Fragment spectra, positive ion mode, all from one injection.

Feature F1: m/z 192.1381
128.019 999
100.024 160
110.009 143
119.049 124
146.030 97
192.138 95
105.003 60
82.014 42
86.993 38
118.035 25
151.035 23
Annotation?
Ion formula C12H18NO+; adduct and structure open. Some main peaks are unassigned, so the spectrum may be mixed. RT 0.6 min.

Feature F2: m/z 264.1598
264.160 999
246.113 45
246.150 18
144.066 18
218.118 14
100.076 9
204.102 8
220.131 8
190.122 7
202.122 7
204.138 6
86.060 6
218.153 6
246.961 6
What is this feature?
Ion formula C15H22NO3+; adduct and structure open. RT 0.8 min.
Assigned peaks: 264.160 = precursor | 246.150 = C15H20NO2+ loss of H2O | 218.153 = C14H20NO+ loss of CH2O2 | 218.118 = C13H16NO2+ loss of C2H6O | 204.138 = C13H18NO+ loss of C2H4O2 | 204.102 = C12H14NO2+ loss of C3H8O | 202.122 = C13H16NO+ loss of C2H6O2 | 190.122 = C12H16NO+ loss of C3H6O2 | 144.066 = C6H10NO3+ loss of C9H12 | 100.076 = C5H10NO+ loss of C10H12O2 | 86.060 = C4H8NO+ loss of C11H14O2

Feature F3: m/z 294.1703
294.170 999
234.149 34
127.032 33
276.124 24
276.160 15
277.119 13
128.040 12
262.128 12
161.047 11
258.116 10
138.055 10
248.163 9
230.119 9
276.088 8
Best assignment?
Ion formula probably C16H24NO4+. RT 0.8 min.
Assigned peaks: 294.170 = precursor | 276.160 = C16H22NO3+ loss of H2O | 234.149 = C14H20NO2+ loss of C2H4O2 | 230.119 = C14H16NO2+ loss of C2H8O2 | 161.047 = C9H7NO2+• | 138.055 = C7H8NO2+ loss of C9H16O2

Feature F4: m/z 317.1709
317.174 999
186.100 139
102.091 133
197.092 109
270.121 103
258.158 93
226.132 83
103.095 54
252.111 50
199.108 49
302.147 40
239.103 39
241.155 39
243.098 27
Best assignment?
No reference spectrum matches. Tentative formulas, best first: C14H25N2O6+, score 0.48. Fragments with one fitting formula: 102.091 C5H12NO+. RT 0.8 min.

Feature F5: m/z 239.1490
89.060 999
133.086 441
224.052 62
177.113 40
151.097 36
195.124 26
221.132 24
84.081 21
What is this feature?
Likely pentaethylene glycol, OCCOCCOCCOCCOCCO (C10H22O6, [M+H]+). Likely class: Organooxygen compounds. RT 0.8 min.
Assigned peaks: 133.086 = C6H13O3+ (piece *CCOCCOCCO) | 89.060 = C4H9O2+ (piece *CCOCCO)
Possible structures for C10H22O6 [M+H]+ (probability): pentaethylene glycol, OCCOCCOCCOCCOCCO (84%) | none of these (16%)

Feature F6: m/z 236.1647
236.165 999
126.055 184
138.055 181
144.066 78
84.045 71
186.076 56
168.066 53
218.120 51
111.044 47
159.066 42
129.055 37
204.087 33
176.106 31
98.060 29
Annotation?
C14H22NO2+; most likely C14H21NO2 as [M+H]+. No structure assigned. RT 0.9 min.
Assigned peaks: 236.165 = precursor | 176.106 = C11H14NO+ loss of C3H8O | 138.055 = C7H8NO2+ loss of C7H14 | 126.055 = C6H8NO2+ loss of C8H14 | 111.044 = C6H7O2+ loss of C8H15N | 98.060 = C5H8NO+ loss of C9H14O | 84.045 = C4H6NO+ loss of C10H16O

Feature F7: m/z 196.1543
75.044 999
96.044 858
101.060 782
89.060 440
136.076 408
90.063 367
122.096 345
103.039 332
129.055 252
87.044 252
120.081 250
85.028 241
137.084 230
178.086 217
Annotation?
Ion formula probably C8H22NO4+. A better scan would help confirm this. RT 0.9 min.

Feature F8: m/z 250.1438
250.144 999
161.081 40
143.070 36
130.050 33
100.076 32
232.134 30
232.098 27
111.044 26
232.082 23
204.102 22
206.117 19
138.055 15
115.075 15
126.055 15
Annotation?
Ion formula C14H20NO3+; adduct and structure open. RT 1.0 min.
Assigned peaks: 250.144 = precursor | 232.134 = C14H18NO2+ loss of H2O | 206.117 = C12H16NO2+ loss of C2H4O | 204.102 = C12H14NO2+ loss of C2H6O | 143.070 = C7H11O3+ loss of C7H9N | 138.055 = C7H8NO2+ loss of C7H12O | 130.050 = C5H8NO3+ loss of C9H12 | 126.055 = C6H8NO2+ loss of C8H12O | 115.075 = C6H11O2+ loss of C8H9NO | 111.044 = C6H7O2+ loss of C8H13NO | 100.076 = C5H10NO+ loss of C9H10O2

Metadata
Source given for the study: environmental samples
Mass spectrometer: Q Exactive
Study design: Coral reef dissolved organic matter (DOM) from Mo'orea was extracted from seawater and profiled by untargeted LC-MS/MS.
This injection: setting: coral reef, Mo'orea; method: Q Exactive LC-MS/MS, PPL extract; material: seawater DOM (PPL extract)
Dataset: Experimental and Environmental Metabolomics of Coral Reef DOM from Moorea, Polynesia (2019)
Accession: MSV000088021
